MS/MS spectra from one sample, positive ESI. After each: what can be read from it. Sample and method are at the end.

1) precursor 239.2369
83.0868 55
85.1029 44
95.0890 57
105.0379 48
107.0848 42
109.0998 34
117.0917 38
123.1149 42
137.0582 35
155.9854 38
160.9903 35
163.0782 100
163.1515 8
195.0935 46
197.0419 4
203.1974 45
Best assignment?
Ion formula C16H31O+; adduct and structure open. A better scan would help confirm this. Much of the strong signal is not assigned to this ion. Retention 7.8 min.

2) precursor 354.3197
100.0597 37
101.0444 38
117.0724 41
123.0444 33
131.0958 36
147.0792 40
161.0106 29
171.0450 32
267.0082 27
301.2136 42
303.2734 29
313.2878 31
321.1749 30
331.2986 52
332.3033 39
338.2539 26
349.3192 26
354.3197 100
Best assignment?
Low-mass fragments fit 123.0444 C7H7O2+. Retention 8.0 min.

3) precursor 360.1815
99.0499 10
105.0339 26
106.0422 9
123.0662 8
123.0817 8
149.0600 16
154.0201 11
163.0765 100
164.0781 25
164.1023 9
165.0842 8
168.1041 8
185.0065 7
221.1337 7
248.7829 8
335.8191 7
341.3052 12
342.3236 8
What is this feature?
Ion formula C20H26NO5+; adduct and structure open. Retention 8.3 min.

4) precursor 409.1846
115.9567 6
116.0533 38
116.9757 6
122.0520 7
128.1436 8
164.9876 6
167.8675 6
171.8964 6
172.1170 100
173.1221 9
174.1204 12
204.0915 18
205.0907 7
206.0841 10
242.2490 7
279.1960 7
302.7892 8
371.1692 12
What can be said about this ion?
Low-mass fragments fit 128.1436 C8H18N+. Retention 8.1 min.

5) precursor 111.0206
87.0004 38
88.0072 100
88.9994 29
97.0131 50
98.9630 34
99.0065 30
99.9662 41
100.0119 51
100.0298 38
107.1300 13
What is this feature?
Ion formula probably C2H8O3P+. Much of the strong signal is not assigned to this ion. Retention 7.9 min.

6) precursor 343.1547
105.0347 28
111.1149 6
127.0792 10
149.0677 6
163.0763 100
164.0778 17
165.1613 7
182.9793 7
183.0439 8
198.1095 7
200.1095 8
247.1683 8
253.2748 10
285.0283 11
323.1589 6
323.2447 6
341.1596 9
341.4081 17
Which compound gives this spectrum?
Ion formula C20H23O5+; adduct and structure open. Retention 7.7 min.

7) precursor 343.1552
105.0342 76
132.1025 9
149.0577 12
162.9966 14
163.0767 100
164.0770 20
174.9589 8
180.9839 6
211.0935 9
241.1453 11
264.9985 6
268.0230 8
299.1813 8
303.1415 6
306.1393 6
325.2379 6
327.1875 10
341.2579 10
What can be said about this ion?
Ion formula probably C20H23O5+. Retention 8.3 min.

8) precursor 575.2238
122.8679 11
162.9941 13
200.1261 13
203.1308 14
225.1157 19
227.0226 11
233.0811 21 C13H13O4+
261.1115 21 C15H17O4+
263.1194 13
319.2146 11
337.1055 100 C20H17O5+
338.1071 29
365.1369 36 C22H21O5+
365.2068 11 C22H30NaO3+
366.1438 26
437.2903 12
501.9915 11
573.3710 11
Best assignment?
C31H36NaO9+; most likely C31H36O9 as [M+Na]+. No structure assigned. A better scan would help confirm this. Estimated probability 0.74. Retention 7.9 min.

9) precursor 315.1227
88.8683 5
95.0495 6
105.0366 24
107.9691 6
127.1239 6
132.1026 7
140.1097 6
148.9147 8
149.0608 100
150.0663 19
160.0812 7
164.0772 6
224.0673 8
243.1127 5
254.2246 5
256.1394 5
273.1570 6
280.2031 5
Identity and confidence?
Ion formula probably C18H19O5+. A better scan would help confirm this. Retention 8.9 min.

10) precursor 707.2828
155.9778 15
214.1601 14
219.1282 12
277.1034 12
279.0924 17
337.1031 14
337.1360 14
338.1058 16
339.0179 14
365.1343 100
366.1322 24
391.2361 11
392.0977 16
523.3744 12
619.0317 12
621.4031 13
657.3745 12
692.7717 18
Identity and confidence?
Ion formula probably C40H44NaO10+. Another ion of the same compound would help confirm this. Retention 7.6 min.

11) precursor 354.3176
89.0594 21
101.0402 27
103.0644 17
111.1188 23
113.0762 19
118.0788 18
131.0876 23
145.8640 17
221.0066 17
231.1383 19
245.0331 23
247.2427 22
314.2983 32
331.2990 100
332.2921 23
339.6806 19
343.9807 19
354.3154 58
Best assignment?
Low-mass fragments fit 89.0594 C4H9O2+. Commonly read as 89.0594 (polyethylene glycol unit), though other structures fit. Retention 8.3 min.

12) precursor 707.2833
132.0457 19
219.0640 13 C12H11O4+
295.1725 15 C13H27O7+
313.2799 15
338.1044 17
365.1360 100
366.1382 37
366.1958 16
368.0355 20
391.1939 14
398.7554 15
401.2482 14
409.0304 14
455.0559 16
457.2126 16
589.3034 13
696.4986 20
704.5237 15
What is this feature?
Ion formula probably C40H44NaO10+. Estimated probability 0.54. Retention 7.9 min.

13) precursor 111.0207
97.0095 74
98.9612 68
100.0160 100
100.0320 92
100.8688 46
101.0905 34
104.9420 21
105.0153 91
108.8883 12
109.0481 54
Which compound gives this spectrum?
Ion formula probably C2H8O3P+. Much of the strong signal is not assigned to this ion. Retention 7.9 min.

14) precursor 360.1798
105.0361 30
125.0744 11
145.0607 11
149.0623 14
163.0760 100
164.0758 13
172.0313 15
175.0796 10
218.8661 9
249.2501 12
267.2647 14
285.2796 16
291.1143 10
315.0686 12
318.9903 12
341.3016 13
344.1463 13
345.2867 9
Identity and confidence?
Ion formula probably C20H26NO5+. Much of the strong signal is not assigned to this ion. Retention 8.4 min.

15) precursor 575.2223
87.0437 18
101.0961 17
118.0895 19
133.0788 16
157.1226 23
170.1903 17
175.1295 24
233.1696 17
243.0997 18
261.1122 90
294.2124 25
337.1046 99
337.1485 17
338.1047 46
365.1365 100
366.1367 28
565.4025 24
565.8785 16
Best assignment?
Low-mass fragments fit 170.1903 C11H24N+, 157.1226 C9H17O2+, 101.0961 C6H13O+, 87.0437 C4H7O2+. Retention 8.4 min.

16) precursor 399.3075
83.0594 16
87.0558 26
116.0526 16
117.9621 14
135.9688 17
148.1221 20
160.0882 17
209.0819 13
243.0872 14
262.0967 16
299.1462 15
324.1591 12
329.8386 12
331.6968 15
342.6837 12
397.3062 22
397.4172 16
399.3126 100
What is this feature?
Low-mass fragments fit 87.0558 C3H7N2O+, 83.0594 C4H7N2+. Retention 8.6 min.

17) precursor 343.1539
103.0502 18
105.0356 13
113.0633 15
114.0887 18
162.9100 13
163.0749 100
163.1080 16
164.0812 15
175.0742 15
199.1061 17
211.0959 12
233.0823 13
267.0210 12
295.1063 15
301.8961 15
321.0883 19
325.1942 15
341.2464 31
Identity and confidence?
[M+H]+ of C20H22O5; a weak lead is Di(propylene glycol) dibenzoate, CC(COCC(C)OC(=O)c1ccccc1)OC(=O)c1ccccc1 or something close to it. Much of the strong signal is not assigned to this ion. Retention 8.3 min.

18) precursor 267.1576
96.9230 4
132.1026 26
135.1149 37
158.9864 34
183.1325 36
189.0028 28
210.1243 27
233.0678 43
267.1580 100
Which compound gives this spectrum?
Ion formula probably C15H23O4+. A better scan would help confirm this. Retention 8.0 min.

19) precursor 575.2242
205.0859 10 C12H13O3+
233.0798 14 C13H13O4+
253.1413 12
261.1145 76
265.1245 12
283.1987 9
292.9559 11
305.0826 11 C10H18NaO9+
329.3698 10
337.1054 90 C20H17O5+
338.1096 11
340.1644 10
365.1358 100
366.1289 12
366.1412 14
366.1500 25
523.9565 9
572.4236 12
What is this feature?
C31H36NaO9+; most likely C31H36O9 as [M+Na]+. No structure assigned. A better scan would help confirm this. Estimated probability 0.72. Retention 7.8 min.

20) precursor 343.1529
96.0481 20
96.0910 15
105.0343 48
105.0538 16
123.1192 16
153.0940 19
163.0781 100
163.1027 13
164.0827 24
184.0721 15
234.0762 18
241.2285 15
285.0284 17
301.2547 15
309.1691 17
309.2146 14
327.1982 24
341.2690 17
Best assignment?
Ion formula probably C20H23O5+. Much of the strong signal is not assigned to this ion. Retention 7.8 min.

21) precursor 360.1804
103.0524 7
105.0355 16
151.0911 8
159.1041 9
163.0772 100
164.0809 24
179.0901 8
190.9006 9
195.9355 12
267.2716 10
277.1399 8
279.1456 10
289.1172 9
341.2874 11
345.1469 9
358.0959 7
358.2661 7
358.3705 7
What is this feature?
Ion formula probably C20H26NO5+. Much of the strong signal is not assigned to this ion. Retention 8.9 min.

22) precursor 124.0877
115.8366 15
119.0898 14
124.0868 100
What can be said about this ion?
Ion formula probably C6H10N3+. A better scan would help confirm this. Retention 7.6 min.

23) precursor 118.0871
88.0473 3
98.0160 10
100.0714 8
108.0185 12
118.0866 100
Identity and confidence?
Ion formula probably C5H12NO2+. A better scan would help confirm this. Retention 7.9 min.

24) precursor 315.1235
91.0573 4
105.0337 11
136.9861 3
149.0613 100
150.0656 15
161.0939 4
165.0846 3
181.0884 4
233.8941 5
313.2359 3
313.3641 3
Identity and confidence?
Ion formula probably C18H19O5+. A better scan would help confirm this. Much of the strong signal is not assigned to this ion. Retention 7.7 min.

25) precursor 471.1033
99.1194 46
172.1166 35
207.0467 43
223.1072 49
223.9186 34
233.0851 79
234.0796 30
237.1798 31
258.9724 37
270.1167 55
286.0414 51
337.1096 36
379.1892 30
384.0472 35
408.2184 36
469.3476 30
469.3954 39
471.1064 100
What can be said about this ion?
Formula candidates: C14H25N4O10P2+, score 0.11. Retention 8.2 min.

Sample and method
Sample origin: Homo sapiens
Instrument: maXis
Study design: Surface skin metabolomics of surfers sampled at different body sites, plus a surfboard sample. Volunteers were each swabbed at nine body sites. The design allows comparison of body sites.
Preparation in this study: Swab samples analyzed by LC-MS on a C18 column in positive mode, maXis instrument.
Sample: method: C18 column, positive mode, maXis; material: skin swab, foot
Data set: Surferbiome London
